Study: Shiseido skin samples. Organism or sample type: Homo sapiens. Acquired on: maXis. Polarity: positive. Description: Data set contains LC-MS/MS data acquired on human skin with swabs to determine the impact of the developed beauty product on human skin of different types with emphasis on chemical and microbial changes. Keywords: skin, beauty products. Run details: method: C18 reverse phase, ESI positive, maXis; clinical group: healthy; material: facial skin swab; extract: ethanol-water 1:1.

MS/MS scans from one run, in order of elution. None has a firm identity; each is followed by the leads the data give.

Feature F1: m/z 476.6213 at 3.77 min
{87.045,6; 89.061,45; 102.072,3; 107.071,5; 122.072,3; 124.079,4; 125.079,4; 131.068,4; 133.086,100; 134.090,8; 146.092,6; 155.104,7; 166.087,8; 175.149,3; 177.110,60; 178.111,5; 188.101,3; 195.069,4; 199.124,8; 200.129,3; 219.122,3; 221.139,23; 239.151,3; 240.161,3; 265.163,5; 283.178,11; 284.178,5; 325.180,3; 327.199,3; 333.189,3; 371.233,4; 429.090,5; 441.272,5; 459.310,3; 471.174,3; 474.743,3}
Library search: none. Formula: undetermined. Small ions: 89.061 C4H9O2+, 87.045 C4H7O2+. Commonly read as 89.061 (polyethylene glycol unit), though other structures fit.

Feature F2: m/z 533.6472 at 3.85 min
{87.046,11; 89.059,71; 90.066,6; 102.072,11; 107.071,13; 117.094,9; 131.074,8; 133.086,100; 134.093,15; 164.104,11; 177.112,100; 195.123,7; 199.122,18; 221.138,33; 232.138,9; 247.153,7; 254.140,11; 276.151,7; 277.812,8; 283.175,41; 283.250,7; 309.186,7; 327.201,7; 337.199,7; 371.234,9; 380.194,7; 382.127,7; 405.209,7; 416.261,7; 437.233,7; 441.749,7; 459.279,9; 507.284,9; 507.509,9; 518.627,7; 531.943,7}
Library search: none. Formula: undetermined. Small ions: 89.059 C4H9O2+, 87.046 C4H7O2+. Commonly read as 89.059 (polyethylene glycol unit), though other structures fit.

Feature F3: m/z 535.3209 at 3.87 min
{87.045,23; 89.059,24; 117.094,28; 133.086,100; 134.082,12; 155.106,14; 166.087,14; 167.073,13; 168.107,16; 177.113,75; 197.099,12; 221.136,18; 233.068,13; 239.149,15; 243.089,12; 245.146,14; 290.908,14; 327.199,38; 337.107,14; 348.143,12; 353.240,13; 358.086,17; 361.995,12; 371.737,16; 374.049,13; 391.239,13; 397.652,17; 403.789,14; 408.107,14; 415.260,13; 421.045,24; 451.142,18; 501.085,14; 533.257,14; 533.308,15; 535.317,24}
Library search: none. Formula: undetermined. Small ions: 89.059 C4H9O2+, 87.045 C4H7O2+. Commonly read as 89.059 (polyethylene glycol unit), though other structures fit.

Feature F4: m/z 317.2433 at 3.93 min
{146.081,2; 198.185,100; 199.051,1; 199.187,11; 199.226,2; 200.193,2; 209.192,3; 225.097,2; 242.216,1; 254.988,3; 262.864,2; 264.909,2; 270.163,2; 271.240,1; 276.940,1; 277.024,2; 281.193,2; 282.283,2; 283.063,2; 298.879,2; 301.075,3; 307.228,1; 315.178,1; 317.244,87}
Tentative composition C16H33N2O4+. This scan alone may not settle the call. Confidence 0.81.
Peak formulas, by exact mass: 317.244 precursor; 198.185 C12H24NO+

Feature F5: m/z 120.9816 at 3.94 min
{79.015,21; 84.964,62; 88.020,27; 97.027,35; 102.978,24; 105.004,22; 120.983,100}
Reads as inorganic or metal-containing ion. This scan alone may not settle the call. Confidence 0.69.

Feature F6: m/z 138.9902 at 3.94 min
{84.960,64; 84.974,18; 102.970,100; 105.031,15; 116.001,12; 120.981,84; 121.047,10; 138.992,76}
Reads as inorganic or metal-containing ion. This scan alone may not settle the call. Confidence 0.62.

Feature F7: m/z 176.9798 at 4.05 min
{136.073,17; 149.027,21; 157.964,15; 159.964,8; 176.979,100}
Tentative composition C6H2NaO5+. Another ion of the same compound would help confirm this.

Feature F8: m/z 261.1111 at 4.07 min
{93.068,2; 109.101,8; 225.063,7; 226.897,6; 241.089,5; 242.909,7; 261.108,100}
Tentative composition C13H18NaO4+. This scan alone may not settle the call.

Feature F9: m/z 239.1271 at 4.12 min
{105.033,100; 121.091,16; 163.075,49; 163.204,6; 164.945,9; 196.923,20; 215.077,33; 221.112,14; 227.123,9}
Tentative composition C13H19O4+. Confidence 0.51.
Possible structures for C13H18O4 [M+H]+ (probability): 2-(2-hydroxypropoxy)propyl benzoate, CC(O)COC(C)COC(=O)c1ccccc1, p=12%; something else, p=88%
Peak formulas, by exact mass: 163.075 C10H11O2+ (C3H8O2 lost); 105.033 C7H5O+

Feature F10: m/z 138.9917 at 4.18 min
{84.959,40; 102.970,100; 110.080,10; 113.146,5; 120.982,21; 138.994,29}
Likely calcium adduct ion: CaCH7O5+. Confidence 0.79.

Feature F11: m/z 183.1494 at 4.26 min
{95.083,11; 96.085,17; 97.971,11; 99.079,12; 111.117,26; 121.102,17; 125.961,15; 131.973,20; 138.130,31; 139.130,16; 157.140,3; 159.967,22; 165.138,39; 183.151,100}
Likely formula C10H18N2O ([M+H]+, ion C10H19N2O+).

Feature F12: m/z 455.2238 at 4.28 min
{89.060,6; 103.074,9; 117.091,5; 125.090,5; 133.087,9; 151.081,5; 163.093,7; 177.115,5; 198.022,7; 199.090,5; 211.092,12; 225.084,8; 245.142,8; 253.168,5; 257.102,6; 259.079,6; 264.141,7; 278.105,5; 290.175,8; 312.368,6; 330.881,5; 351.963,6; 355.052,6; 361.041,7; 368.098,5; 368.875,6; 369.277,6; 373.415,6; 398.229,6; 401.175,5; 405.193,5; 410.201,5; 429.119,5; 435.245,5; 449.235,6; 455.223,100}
Composition C21H36NaO9+; not identified further. Another ion of the same compound would help confirm this.

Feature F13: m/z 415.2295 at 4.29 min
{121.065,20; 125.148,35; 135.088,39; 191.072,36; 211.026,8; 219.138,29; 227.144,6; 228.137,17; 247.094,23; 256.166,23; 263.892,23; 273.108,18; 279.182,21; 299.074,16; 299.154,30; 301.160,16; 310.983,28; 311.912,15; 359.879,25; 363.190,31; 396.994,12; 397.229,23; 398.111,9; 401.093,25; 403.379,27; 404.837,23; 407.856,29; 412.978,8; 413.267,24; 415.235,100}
Tentative composition C21H35O8+. Another ion of the same compound would help confirm this. Much of the strong signal is not assigned to this ion.

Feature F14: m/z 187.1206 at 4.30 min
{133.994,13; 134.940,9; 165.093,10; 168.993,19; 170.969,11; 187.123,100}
Composition C10H16N2Na+; not identified further. Another ion of the same compound would help confirm this.

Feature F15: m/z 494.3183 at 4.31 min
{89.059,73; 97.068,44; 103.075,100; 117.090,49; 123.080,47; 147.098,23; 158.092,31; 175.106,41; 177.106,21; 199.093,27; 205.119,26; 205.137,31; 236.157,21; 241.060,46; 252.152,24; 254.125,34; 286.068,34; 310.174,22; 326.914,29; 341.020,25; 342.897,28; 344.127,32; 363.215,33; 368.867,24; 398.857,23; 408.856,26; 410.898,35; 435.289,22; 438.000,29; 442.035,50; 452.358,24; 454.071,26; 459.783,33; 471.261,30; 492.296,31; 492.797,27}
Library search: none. Formula: undetermined. Small ions: 89.059 C4H9O2+. Commonly read as 89.059 (polyethylene glycol unit), though other structures fit.

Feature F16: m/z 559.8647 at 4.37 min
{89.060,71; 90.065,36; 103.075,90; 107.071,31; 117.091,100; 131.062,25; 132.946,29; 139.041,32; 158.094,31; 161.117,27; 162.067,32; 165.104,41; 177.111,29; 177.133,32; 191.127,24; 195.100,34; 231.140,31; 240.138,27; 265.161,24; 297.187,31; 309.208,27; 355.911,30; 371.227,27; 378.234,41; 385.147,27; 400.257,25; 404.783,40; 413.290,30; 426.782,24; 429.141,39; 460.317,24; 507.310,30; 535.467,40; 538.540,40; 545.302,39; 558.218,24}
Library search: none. Formula: undetermined. Small ions: 89.060 C4H9O2+. Commonly read as 89.060 (polyethylene glycol unit), though other structures fit.
